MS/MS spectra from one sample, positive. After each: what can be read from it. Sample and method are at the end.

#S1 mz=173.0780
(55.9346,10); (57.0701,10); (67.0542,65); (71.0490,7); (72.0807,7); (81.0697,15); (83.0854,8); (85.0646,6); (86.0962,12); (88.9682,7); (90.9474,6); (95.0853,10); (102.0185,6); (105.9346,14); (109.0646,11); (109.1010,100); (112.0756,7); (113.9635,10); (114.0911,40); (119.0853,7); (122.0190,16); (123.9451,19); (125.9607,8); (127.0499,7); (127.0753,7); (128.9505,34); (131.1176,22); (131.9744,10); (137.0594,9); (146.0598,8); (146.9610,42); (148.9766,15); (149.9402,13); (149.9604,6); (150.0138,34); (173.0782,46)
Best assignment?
Reads as inorganic or metal-containing ion. This scan alone may not settle the call. RT = 30 s

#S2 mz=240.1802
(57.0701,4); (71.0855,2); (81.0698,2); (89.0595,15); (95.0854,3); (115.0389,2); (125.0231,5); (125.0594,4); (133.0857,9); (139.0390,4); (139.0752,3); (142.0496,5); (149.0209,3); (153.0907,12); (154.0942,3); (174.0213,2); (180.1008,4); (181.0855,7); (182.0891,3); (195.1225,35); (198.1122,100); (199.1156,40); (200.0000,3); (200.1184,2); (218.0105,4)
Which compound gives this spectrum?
Ion formula probably C10H26NO5+. This scan alone may not settle the call. Some main peaks are unassigned, so the spectrum may be mixed. RT = 31 s

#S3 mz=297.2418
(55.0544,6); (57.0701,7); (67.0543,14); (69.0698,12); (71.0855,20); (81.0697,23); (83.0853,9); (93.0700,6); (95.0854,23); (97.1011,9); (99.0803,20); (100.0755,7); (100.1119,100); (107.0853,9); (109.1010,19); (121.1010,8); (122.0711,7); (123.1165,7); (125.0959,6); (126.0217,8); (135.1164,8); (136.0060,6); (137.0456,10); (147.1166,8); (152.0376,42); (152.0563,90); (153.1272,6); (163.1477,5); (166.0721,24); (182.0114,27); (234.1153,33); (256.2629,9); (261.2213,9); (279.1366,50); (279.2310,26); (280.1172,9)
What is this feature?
Ion formula C18H33O3+; adduct and structure open. Some main peaks are unassigned, so the spectrum may be mixed. RT = 31 s

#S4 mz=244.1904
(57.0700,4) C4H9+ loss of C9H17NO3; (62.0602,1); (67.0541,2); (70.0651,1); (81.0697,3) C6H9+ loss of C7H17NO3; (84.0807,2); (84.9594,1); (85.0646,5) C5H9O+ loss of C8H17NO2; (87.0439,18) C4H7O2+ loss of C9H19NO; (95.0853,1); (97.0283,1); (99.0437,1); (100.0755,6) C5H10NO+ loss of C8H16O2; (102.0911,6) C5H12NO+ loss of C8H14O2; (104.0704,18) C4H10NO2+ loss of C9H16O; (112.0754,3) C6H10NO+ loss of C7H16O2; (117.0545,1); (123.1165,6) C9H15+ loss of C4H11NO3; (127.0498,3); (128.0536,1); (143.0942,1); (144.1016,54) C7H14NO2+ loss of C6H12O; (145.1053,2); (151.0723,10); (154.0856,2); (165.0885,2); (181.0968,24); (188.1279,2); (193.1380,2); (195.0981,1); (196.0965,2); (202.1068,2); (208.0963,8); (213.1080,1); (226.1066,4); (244.1901,100) precursor
Which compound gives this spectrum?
Ion C13H26NO3+, likely [M+H]+ of C13H25NO3; structure open. RT = 32 s.
Chance of each structure for C13H25NO3 [M+H]+: CC(=O)OCCN1C(C)(C)CC(O)CC1(C)C (in silico): 0.09; CC1(C)CC(O)CC(C)(C)N1CCCC(=O)O: 0.03; something else: 0.88

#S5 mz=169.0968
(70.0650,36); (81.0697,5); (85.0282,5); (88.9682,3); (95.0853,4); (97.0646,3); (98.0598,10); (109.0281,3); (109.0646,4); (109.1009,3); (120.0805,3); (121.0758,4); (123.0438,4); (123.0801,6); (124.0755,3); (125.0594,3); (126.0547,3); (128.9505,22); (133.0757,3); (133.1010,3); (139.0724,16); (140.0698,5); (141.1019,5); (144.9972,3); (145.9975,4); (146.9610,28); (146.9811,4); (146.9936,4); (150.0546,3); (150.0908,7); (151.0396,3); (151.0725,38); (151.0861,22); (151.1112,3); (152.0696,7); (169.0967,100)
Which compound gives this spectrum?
Ion formula C8H13N2O2+; adduct and structure open. RT = 32 s

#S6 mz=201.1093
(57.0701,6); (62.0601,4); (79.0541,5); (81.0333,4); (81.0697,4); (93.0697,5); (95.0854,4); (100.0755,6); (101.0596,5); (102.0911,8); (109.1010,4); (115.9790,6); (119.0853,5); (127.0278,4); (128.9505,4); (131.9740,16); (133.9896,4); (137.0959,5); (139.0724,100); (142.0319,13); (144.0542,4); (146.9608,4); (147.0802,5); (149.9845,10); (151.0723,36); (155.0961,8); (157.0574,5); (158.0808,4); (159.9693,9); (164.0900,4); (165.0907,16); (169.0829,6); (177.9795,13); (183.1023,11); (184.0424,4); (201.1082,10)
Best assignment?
Ion C6H13N6O2+, likely [M+H]+ of C6H12N6O2; structure open. This scan alone may not settle the call. RT = 32 s.
Chance of each structure for C6H12N6O2 [M+H]+: COCNc1nc(N)nc(NCO)n1: 0.17; something else: 0.83

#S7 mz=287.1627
(67.0541,2); (69.0335,7) C4H5O+; (81.0697,3); (85.0282,3); (87.9768,9); (91.0541,2); (93.0697,3); (95.0853,2); (105.0698,2); (107.0853,2); (109.1009,2); (113.0341,2); (113.0594,100) C6H9O2+ loss of C12H14O; (114.0628,3); (133.1011,4) C10H13+ loss of C8H10O3; (135.1169,2); (139.0392,4) C7H7O3+ loss of C11H16; (139.0729,2); (142.0860,32); (151.0724,18); (163.0732,2); (165.0544,36) C9H9O3+ loss of C9H14; (191.0700,3); (193.0871,2); (195.0994,3); (204.1149,2); (205.0858,3); (219.1020,3); (223.0335,5); (223.1059,2); (231.1011,5) C14H15O3+ loss of C4H8; (232.1084,6); (233.1174,2); (255.1350,7); (287.1639,29) precursor
Annotation?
Ion formula probably C18H23O3+. This scan alone may not settle the call. RT = 33 s.
Chance of each structure: COc1cc(C2C(C)C=CC3CC=CCC32)oc(=O)c1C as [M+H]+ (in silico): 0.06; prosolanapyrone II, CC=CC=CCCCCC=Cc1cc(OC)c(CO)c(=O)o1 as [M+H-H2O]+: 0.04; something else: 0.90

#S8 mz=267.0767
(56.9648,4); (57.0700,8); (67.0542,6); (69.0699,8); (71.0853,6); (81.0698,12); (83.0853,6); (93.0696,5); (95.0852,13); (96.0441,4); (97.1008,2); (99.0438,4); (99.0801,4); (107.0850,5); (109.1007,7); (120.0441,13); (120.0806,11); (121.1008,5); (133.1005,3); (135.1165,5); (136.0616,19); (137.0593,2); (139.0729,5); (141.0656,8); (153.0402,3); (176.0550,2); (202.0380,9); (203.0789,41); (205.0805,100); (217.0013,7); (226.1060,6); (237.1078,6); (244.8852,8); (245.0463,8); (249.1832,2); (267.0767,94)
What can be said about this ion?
Ion formula C10H16N2NaO3S+; adduct and structure open. This ion alone may not settle the call. RT = 33 s

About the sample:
Source: Alternaria
Instrument: Q Exactive
Material: fungal culture extract
Extract: ethyl acetate
Time: 3 weeks
Method: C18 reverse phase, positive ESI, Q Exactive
Data set: Chemical and Genetic Fungal Diversity
Keywords: LCMS, ALTERNARIA
